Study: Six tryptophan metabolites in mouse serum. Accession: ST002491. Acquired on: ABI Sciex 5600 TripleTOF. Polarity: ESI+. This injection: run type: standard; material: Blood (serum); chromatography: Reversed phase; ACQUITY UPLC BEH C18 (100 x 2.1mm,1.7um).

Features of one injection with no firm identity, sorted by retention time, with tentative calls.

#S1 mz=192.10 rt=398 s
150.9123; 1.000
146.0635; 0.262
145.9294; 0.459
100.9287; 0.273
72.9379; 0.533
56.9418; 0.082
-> Likely inorganic or metal-containing ion. A better scan would help confirm this. Estimated probability 0.78.

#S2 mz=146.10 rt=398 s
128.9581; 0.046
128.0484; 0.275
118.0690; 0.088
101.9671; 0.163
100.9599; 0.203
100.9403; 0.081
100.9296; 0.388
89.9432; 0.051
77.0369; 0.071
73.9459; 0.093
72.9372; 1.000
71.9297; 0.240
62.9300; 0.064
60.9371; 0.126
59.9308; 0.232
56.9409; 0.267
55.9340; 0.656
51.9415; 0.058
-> Likely inorganic or metal-containing ion. A better scan would help confirm this. Estimated probability 0.78.

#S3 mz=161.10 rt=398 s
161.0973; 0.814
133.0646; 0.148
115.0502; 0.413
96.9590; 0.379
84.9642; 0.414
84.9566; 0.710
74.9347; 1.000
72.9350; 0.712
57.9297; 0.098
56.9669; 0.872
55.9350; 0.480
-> Likely inorganic or metal-containing ion. A better scan would help confirm this. Estimated probability 0.78.

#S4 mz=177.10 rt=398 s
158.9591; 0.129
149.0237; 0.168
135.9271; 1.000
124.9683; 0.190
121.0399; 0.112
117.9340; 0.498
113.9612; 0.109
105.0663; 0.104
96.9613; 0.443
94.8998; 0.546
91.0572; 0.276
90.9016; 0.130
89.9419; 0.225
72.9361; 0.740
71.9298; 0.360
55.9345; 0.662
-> Likely inorganic or metal-containing ion. A better scan would help confirm this. Estimated probability 0.78.

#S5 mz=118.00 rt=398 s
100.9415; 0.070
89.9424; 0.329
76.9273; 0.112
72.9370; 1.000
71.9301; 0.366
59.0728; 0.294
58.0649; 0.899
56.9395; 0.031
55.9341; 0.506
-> Likely inorganic or metal-containing ion. Estimated probability 0.80.

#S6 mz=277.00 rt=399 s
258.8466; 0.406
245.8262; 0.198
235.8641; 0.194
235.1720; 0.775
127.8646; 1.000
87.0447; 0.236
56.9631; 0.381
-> Likely inorganic or metal-containing ion. A better scan would help confirm this. Estimated probability 0.78. The spectrum may be mixed.

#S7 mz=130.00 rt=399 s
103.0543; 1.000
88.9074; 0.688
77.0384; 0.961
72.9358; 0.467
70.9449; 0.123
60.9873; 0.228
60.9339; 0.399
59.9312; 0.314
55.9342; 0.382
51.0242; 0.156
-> Likely inorganic or metal-containing ion. Estimated probability 0.80.

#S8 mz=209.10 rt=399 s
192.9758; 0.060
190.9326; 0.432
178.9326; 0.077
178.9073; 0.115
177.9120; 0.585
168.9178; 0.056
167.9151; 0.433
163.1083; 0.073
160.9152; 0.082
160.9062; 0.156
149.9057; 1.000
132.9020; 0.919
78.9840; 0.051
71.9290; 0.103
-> Likely inorganic or metal-containing ion. Estimated probability 0.80.

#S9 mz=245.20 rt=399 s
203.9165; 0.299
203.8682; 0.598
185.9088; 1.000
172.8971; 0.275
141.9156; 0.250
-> Likely inorganic or metal-containing ion. A better scan would help confirm this. Estimated probability 0.78.

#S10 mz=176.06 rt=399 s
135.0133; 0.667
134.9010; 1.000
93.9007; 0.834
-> Likely inorganic or metal-containing ion. A better scan would help confirm this. Estimated probability 0.78.

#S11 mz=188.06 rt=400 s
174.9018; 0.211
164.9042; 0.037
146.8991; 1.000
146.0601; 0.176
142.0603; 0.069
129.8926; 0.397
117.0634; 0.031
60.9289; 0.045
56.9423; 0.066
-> Likely inorganic or metal-containing ion. Estimated probability 0.80.

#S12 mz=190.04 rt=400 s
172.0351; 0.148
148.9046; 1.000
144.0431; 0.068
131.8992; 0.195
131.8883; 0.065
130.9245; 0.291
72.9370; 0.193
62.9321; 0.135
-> Likely inorganic or metal-containing ion. A better scan would help confirm this. Estimated probability 0.78.

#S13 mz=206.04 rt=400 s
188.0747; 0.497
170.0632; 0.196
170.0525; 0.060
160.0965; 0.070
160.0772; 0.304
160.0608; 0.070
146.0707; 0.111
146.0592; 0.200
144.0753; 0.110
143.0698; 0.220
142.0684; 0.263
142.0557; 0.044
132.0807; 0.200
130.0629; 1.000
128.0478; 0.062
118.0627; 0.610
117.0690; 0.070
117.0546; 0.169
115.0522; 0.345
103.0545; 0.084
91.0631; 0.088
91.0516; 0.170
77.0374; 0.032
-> No formula scored well. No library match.

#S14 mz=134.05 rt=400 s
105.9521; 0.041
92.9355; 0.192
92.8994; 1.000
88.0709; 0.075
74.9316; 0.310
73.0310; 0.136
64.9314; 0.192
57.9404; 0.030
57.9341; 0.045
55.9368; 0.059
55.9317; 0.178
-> Likely inorganic or metal-containing ion. Estimated probability 0.80.

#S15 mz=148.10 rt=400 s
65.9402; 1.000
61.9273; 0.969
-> Likely inorganic or metal-containing ion. A better scan would help confirm this. Estimated probability 0.78.

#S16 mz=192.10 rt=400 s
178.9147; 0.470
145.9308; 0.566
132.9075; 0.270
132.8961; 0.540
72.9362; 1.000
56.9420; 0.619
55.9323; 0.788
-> Likely inorganic or metal-containing ion. A better scan would help confirm this. Estimated probability 0.78.
